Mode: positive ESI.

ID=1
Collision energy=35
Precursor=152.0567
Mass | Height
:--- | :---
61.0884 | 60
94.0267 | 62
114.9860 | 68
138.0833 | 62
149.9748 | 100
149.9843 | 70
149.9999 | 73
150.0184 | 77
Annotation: Ion formula C5H6N5O+; adduct and structure open. Possibly formed in the source. Much of the strong signal is not assigned to this ion. It comes off at 3.5 min.

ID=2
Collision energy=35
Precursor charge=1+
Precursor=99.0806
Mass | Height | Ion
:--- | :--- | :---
55.0545 | 22 | C4H7+ (loss of C2H4O)
68.0026 | 10 | 
79.0545 | 43 | 
81.0703 | 100 | C6H9+ (loss of H2O)
99.0808 | 22 | C6H11O+ (precursor)
Annotation: C6H11O+; most likely C6H10O as [M+H]+. No structure assigned. It comes off at 4.0 min.
Structure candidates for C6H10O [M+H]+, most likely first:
  Cyclohexanone, O=C1CCCCC1 0.21
  3-methylcyclopentanone, CC1CCC(=O)C1 0.08
  4-hexen-3-one, CC=CC(=O)CC 0.07
  not listed 0.64

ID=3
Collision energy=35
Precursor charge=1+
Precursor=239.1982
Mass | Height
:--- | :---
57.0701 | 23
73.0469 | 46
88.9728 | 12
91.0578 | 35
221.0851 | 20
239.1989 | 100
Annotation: Reads as siloxane background ion. It comes off at 2.5 min.

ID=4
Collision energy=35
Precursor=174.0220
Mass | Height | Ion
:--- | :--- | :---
53.9371 | 9 | 
56.9425 | 26 | 
58.9863 | 9 | 
61.9131 | 11 | 
72.9373 | 13 | 
86.0063 | 100 | C3H4NS+ (loss of C3H4O3)
90.9482 | 16 | 
103.8541 | 10 | 
113.9641 | 57 | C3NO2S+ (loss of C3H8O)
128.0168 | 33 | C5H6NOS+ (loss of CH2O2)
128.1545 | 11 | 
131.9751 | 13 | C3H2NO3S+ (loss of C3H6)
141.9587 | 16 | 
Annotation: C6H8NO3S+; most likely C6H7NO3S as [M+H]+. No structure assigned. A better scan would help confirm this. It comes off at 5.7 min.
Structure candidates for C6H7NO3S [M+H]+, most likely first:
  CC(=O)C1=NC(C(=O)O)CS1 (in silico) 0.18
  7-oxo-4-thia-1-azabicyclo[3.2.0]heptane-2-carboxylic acid, O=C(O)C1CSC2CC(=O)N21 0.07
  not listed 0.75

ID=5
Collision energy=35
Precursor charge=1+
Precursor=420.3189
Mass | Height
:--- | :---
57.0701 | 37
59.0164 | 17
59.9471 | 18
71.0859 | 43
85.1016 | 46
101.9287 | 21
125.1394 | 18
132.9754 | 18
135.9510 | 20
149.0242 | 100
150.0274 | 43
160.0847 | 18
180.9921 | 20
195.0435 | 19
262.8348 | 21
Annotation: Ion formula C26H43O4+; adduct and structure open. The selected precursor is its M+1 isotope peak. It comes off at 2.5 min.

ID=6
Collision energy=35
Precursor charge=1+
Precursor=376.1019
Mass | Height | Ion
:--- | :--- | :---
51.0205 | 5 | 
101.8948 | 6 | 
103.8908 | 5 | 
149.9711 | 7 | 
149.9878 | 9 | 
149.9961 | 7 | 
150.0049 | 6 | 
164.0937 | 100 | C7H10N5+
331.8819 | 6 | 
376.1020 | 13 | C12H19N5O7P+ (precursor)
Annotation: Tentative composition C12H19N5O7P+. It comes off at 4.1 min.
Structure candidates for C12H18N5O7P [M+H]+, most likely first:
  CCNc1ncnc2c1ncn2C1OC(COP(=O)(O)O)C(O)C1O (in silico) 0.11
  N(6),N(6)-dimethyl-AMP, CN(C)c1ncnc2c1ncn2C1OC(COP(=O)(O)O)C(O)C1O 0.08
  not listed 0.81

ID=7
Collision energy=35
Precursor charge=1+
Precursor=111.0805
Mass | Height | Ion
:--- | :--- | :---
55.0545 | 66 | C4H7+ (loss of C3H4O)
69.0701 | 100 | C5H9+ (loss of C2H2O)
79.0543 | 30 | C6H7+ (loss of CH4O)
82.0606 | 28 | 
83.8896 | 26 | 
91.0546 | 59 | 
93.0701 | 82 | C7H9+ (loss of H2O)
93.9767 | 29 | 
95.0495 | 55 | C6H7O+ (loss of CH4)
97.0081 | 45 | 
111.0807 | 76 | C7H11O+ (precursor)
Annotation: C7H11O+; most likely C7H10O as [M+H]+. No structure assigned. The spectrum may be mixed. It comes off at 3.3 min.

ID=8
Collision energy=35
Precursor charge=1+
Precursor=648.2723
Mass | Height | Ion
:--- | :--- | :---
85.0928 | 14 | 
106.1435 | 14 | 
126.0555 | 28 | C6H8NO2+
128.0710 | 100 | C6H10NO2+
138.0556 | 73 | C7H8NO2+
144.0661 | 25 | C6H10NO3+
168.0661 | 36 | C8H10NO3+
173.0926 | 48 | C7H13N2O3+
186.0768 | 22 | C8H12NO4+
191.1033 | 93 | C7H15N2O4+
257.1142 | 25 | C11H17N2O5+
301.1403 | 46 | C13H21N2O6+
302.1346 | 22 | 
320.1463 | 91 | C12H22N3O7+
350.2876 | 17 | 
463.2063 | 66 | C18H31N4O10+
501.4873 | 16 | 
549.9859 | 17 | 
617.2124 | 17 | 
648.2749 | 95 | C26H42N5O14+ (precursor)
Annotation: C26H42N5O14+; most likely C26H41N5O14 as [M+H]+. No structure assigned. It comes off at 4.8 min.
Structure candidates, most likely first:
  CC(=O)NC1C2OCC(O2)C(O)C1OC(C)C(=O)NC(C)C(=O)NC(CCC(=O)NC(CCCC(N)C(=O)O)C(=O)O)C(=O)O as [M+H]+ 0.21
  CC(=O)NC1C(O)OC(CO)C(O)C1OC(C)C(=O)NC(C)C(=O)NC(CCC(=O)NC(CCCC(N)C(=O)O)C(=O)O)C(=O)O as [M+H-H2O]+ 0.13
  not listed 0.66

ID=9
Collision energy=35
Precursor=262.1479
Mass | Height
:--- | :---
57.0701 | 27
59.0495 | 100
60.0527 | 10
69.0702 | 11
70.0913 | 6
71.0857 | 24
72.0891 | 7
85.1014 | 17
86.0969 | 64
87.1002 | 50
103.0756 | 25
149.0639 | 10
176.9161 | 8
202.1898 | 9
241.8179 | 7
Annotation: C11H21N2O5+; most likely C11H20N2O5 as [M+H]+. No structure assigned. The selected precursor is its M+1 isotope peak. It comes off at 4.8 min.

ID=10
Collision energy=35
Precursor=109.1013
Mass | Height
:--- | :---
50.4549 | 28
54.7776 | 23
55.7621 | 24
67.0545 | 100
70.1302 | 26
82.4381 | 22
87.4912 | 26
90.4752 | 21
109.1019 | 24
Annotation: Ion formula C8H13+; adduct and structure open. A better scan would help confirm this. It comes off at 3.6 min.

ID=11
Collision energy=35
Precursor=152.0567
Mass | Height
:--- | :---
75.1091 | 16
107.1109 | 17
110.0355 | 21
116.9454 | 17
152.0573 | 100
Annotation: Ion formula C5H6N5O+; adduct and structure open. It comes off at 5.1 min.

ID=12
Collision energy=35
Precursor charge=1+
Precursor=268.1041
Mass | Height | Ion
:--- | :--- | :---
136.0625 | 100 | C5H6N5+
268.1050 | 4 | C10H14N5O4+ (precursor)
Annotation: C10H14N5O4+; most likely C10H13N5O4 as [M+H]+. No structure assigned. A better scan would help confirm this. It comes off at 3.7 min.
Structure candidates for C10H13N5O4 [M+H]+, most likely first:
  Adenosine, Nc1ncnc2c1ncn2C1OC(CO)C(O)C1O 0.31
  2-(hydroxymethyl)-5-(2-imino-1H-purin-9-yl)oxolane-3,4-diol, N=c1nc2c(c[nH]1)ncn2C1OC(CO)C(O)C1O 0.04
  not listed 0.65

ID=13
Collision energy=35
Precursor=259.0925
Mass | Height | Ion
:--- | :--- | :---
56.0496 | 3 | 
84.0448 | 100 | C4H6NO+
102.0555 | 8 | C4H8NO2+
130.0504 | 28 | C5H8NO3+
148.0612 | 10 | C5H10NO4+
195.0767 | 3 | 
241.0826 | 10 | C10H13N2O5+ (loss of H2O)
259.0936 | 2 | C10H15N2O6+ (precursor)
Annotation: Tentatively Glu-glu, NC(CCC(=O)O)C(=O)NC(CCC(=O)O)C(=O)O or a related isomer (C10H16N2O7, [M+H-H2O]+). Likely class: Carboxylic acids and derivatives. It comes off at 3.0 min.
Structure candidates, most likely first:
  Glu-glu, NC(CCC(=O)O)C(=O)NC(CCC(=O)O)C(=O)O as [M+H-H2O]+ 0.54
  PyroGlu-Glu, O=C(O)CCC(NC(=O)C1CCC(=O)N1)C(=O)O as [M+H]+ 0.17
  .gamma.-Glutamyl-L-glutamic Acid, NC(CCC(=O)NC(CCC(=O)O)C(=O)O)C(=O)O as [M+H-H2O]+ 0.08
  not listed 0.21

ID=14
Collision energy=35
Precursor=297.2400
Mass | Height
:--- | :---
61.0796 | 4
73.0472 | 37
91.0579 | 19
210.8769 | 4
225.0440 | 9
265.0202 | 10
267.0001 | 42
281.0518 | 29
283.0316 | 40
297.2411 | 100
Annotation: Ion formula C16H34NaO3+; adduct and structure open. Another ion of the same compound would help confirm this. Much of the strong signal is not assigned to this ion. It comes off at 2.7 min.

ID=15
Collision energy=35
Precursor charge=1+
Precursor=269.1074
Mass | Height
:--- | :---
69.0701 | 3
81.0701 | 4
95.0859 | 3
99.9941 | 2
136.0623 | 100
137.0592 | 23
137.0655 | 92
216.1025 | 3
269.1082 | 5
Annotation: Ion formula C10H14N5O4+; adduct and structure open. The selected precursor is its M+1 isotope peak. It comes off at 3.8 min.

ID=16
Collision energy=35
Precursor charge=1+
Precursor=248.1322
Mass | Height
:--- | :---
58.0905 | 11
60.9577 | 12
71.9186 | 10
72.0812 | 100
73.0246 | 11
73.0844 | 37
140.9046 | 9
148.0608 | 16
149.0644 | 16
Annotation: C10H19N2O5+; most likely C10H18N2O5 as [M+H]+. No structure assigned. Likely class: Carboxylic acids and derivatives. The selected precursor is its M+1 isotope peak. It comes off at 4.0 min.

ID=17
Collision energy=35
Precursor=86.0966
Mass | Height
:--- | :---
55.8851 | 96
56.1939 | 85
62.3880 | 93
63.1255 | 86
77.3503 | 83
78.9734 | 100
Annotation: Ion formula C5H12N+; adduct and structure open. Possibly formed in the source. Much of the strong signal is not assigned to this ion. It comes off at 3.0 min.

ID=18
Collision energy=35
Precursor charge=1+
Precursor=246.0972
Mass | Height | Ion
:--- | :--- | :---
56.0675 | 16 | 
84.0445 | 26 | C4H6NO+
99.0444 | 100 | C5H7O2+
102.0554 | 23 | C4H8NO2+
112.0275 | 17 | 
112.0930 | 18 | 
125.0434 | 18 | 
148.0611 | 23 | C5H10NO4+ (loss of C5H6O2)
149.9657 | 19 | 
149.9736 | 20 | 
149.9827 | 28 | 
161.0908 | 18 | 
Annotation: Tentative composition C10H16NO6+. It comes off at 4.3 min.
Structure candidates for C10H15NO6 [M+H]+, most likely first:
  2-(4-oxopentanoylamino)pentanedioic acid, CC(=O)CCC(=O)NC(CCC(=O)O)C(=O)O 0.29
  2-(5-oxopentanoylamino)pentanedioic acid, O=CCCCC(=O)NC(CCC(=O)O)C(=O)O 0.04
  not listed 0.67

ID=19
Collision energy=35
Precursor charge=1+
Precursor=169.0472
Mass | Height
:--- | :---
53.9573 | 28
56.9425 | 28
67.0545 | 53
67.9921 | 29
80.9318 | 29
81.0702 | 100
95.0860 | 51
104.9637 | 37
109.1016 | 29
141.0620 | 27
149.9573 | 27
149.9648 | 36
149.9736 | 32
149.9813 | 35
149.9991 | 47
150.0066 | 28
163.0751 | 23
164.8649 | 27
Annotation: Ion formula C6H10NaO4+; adduct and structure open. A better scan would help confirm this. Much of the strong signal is not assigned to this ion. It comes off at 3.8 min.

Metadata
Source: Vibrio cholerae
Acquired on: Thermo Fusion Orbitrap
Study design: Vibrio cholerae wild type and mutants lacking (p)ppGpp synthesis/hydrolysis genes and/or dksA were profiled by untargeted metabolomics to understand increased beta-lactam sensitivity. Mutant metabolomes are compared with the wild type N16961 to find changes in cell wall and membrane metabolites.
This injection: strain: N16961 background; method: rp pos; material: bacterial cells; sample source: Bacterial origin; factor: mutanat
Study: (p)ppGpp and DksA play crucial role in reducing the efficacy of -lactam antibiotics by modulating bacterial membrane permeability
